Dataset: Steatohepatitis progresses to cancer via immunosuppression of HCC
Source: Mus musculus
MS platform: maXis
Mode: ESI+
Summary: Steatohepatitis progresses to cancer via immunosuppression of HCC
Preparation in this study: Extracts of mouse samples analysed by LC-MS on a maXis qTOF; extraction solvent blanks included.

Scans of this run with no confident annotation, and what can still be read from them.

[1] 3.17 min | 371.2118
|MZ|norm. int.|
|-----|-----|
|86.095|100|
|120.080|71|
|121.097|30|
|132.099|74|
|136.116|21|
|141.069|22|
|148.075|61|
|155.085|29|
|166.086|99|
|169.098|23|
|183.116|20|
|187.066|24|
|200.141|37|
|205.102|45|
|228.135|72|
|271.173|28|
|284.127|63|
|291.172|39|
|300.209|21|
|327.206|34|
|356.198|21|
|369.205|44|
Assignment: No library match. No formula scored well. By mass alone: 155.085 C12H11+, 141.069 C11H9+, 120.080 C8H10N+.

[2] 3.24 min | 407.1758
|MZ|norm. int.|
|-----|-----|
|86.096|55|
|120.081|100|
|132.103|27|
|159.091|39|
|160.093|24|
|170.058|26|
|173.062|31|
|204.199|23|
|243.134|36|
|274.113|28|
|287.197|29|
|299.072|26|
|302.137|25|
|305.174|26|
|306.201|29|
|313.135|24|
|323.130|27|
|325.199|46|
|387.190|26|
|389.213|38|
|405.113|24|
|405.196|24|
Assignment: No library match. No formula scored well. By mass alone: 159.091 C10H11N2+, 86.096 C5H12N+.

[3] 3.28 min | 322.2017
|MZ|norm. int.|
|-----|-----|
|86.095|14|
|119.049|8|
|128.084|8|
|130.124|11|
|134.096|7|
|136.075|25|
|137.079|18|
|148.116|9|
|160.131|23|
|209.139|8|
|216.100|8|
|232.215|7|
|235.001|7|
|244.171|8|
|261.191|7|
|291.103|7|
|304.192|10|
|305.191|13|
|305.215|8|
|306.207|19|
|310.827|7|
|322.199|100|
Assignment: C18H28NO4+; most likely C18H27NO4 as [M+H]+. No structure assigned.

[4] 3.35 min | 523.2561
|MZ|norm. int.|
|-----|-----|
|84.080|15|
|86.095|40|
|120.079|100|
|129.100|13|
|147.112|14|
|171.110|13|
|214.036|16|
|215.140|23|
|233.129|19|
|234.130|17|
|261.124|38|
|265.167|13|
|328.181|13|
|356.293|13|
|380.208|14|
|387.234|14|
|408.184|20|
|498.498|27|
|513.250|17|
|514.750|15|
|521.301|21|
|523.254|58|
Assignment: Ion formula probably C28H35N4O6+.

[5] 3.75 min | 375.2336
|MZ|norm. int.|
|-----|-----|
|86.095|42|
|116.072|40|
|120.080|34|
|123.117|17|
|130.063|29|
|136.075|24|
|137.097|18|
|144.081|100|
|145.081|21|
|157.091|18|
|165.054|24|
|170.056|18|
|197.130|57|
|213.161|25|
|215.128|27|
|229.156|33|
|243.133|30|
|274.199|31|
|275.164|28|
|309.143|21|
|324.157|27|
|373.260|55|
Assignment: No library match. No formula scored well. By mass alone: 123.117 C9H15+, 120.080 C8H10N+.

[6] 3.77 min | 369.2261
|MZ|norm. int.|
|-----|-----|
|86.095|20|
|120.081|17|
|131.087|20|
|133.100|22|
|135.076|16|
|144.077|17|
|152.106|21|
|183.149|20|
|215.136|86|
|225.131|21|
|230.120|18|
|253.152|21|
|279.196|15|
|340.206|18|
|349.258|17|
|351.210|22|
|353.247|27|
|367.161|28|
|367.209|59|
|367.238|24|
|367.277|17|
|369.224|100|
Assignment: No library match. No formula scored well. By mass alone: 120.081 C8H10N+.

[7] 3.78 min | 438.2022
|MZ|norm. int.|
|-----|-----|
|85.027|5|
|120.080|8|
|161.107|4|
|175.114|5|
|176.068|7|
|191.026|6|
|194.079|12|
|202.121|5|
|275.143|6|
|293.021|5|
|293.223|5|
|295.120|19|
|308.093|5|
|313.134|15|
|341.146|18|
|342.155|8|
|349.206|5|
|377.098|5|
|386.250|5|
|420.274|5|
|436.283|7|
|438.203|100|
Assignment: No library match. No formula scored well. By mass alone: 161.107 C10H13N2+, 120.080 C8H10N+.

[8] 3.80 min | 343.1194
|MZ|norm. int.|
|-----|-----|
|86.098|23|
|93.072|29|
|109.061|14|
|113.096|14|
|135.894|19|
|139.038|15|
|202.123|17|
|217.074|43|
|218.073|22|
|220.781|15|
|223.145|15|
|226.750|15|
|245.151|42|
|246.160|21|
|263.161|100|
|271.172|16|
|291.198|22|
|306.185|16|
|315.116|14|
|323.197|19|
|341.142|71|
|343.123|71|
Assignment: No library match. No formula scored well. Neutral losses: SO3 to 263.161. By mass alone: 139.038 C7H7O3+, 113.096 C7H13O+.

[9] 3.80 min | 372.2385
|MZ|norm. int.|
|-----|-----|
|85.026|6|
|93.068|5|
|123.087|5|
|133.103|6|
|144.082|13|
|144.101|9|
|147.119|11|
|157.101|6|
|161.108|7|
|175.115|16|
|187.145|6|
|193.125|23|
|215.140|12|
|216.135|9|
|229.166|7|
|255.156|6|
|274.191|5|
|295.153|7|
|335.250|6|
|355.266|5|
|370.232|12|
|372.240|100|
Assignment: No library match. No formula scored well. By mass alone: 157.101 C12H13+.

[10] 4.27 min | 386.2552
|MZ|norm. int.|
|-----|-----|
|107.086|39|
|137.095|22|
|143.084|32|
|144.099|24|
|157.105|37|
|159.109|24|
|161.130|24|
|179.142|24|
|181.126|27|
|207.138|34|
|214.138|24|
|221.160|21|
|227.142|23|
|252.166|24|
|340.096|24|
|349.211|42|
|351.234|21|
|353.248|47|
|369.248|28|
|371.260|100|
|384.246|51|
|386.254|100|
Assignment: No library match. No formula scored well. By mass alone: 143.084 C11H11+.

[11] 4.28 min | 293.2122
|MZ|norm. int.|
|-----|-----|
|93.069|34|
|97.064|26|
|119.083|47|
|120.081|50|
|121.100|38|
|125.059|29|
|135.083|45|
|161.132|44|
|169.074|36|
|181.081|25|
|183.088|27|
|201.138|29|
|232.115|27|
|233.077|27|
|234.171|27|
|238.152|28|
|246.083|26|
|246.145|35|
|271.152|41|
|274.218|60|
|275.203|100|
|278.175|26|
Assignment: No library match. No formula scored well. By mass alone: 161.132 C12H17+, 125.059 C7H9O2+.

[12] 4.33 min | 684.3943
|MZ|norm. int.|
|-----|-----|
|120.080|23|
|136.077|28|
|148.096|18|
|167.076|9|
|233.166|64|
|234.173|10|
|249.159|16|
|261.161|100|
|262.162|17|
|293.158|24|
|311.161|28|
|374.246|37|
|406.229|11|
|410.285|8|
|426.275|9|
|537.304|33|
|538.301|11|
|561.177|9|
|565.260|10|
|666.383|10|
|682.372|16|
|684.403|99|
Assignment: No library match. No formula scored well. By mass alone: 148.096 C6H14NO3+, 120.080 C8H10N+.

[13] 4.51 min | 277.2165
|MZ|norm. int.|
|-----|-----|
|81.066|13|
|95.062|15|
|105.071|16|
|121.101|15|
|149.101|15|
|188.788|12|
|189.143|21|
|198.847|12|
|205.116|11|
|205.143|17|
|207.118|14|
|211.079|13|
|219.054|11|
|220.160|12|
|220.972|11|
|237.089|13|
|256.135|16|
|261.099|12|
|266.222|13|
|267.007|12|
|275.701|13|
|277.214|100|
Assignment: Ion formula probably C18H29O2+. Some main peaks are unassigned, so the spectrum may be mixed.

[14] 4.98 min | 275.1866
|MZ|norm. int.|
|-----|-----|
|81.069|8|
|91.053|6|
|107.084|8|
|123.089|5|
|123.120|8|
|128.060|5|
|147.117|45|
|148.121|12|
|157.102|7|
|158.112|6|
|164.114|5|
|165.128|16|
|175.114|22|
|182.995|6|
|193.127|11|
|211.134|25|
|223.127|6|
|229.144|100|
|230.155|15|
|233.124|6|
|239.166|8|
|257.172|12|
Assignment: Ion formula probably C14H27O5+. A better scan would help confirm this.

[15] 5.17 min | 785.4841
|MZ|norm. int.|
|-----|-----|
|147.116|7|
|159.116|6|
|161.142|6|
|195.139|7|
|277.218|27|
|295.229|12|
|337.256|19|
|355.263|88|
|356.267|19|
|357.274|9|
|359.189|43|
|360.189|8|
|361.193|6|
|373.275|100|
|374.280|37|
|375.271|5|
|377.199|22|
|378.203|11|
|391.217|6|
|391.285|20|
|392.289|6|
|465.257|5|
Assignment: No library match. No formula scored well. By mass alone: 159.116 C12H15+, 147.116 C11H15+.

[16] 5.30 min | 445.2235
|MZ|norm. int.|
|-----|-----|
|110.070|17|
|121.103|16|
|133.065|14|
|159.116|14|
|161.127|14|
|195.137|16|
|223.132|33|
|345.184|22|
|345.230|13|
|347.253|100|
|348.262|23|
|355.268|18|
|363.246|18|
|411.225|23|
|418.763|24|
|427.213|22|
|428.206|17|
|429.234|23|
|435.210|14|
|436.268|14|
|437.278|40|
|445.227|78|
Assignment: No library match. No formula scored well. By mass alone: 159.116 C12H15+.

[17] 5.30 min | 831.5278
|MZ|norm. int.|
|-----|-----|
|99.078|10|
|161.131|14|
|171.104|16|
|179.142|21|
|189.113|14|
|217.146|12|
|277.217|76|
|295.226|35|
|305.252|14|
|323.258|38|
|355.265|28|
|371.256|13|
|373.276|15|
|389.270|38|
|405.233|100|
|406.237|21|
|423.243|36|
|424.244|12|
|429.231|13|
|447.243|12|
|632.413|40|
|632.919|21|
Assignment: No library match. No formula scored well.

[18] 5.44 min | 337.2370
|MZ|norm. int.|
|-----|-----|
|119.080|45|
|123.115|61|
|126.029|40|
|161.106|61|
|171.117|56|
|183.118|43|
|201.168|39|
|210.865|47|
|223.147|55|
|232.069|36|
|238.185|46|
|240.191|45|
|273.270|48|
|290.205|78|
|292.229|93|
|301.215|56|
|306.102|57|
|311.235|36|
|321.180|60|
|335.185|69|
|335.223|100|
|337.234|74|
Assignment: Ion formula probably C20H33O4+. A better scan would help confirm this. Some main peaks are unassigned, so the spectrum may be mixed.

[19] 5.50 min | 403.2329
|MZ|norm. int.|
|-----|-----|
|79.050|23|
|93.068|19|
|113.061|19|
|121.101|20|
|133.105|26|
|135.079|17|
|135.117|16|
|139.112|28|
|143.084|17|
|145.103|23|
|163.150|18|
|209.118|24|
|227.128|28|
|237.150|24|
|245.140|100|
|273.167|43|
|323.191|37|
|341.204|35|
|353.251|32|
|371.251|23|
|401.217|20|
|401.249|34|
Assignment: Ion formula probably C20H35O8+. Some main peaks are unassigned, so the spectrum may be mixed.

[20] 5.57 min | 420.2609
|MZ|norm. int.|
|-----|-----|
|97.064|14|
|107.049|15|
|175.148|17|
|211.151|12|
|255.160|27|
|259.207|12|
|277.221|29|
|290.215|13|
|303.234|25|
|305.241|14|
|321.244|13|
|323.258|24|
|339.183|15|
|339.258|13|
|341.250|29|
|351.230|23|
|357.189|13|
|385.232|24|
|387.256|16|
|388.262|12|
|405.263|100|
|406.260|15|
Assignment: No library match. No formula scored well. By mass alone: 107.049 C7H7O+.

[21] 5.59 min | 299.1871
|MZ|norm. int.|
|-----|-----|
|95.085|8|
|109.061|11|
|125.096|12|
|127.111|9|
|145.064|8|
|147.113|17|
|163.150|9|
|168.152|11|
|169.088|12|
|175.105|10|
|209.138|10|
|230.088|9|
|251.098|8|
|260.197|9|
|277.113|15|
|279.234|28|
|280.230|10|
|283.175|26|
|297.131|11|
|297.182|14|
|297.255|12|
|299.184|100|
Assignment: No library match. No formula scored well. By mass alone: 127.111 C8H15O+, 125.096 C8H13O+, 95.085 C7H11+.

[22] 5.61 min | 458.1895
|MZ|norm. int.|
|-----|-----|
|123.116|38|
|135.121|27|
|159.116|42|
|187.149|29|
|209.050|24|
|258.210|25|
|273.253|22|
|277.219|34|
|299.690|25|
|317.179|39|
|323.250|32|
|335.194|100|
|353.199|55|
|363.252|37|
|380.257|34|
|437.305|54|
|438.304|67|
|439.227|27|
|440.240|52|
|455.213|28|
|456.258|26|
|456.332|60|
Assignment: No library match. No formula scored well. By mass alone: 159.116 C12H15+, 123.116 C9H15+.
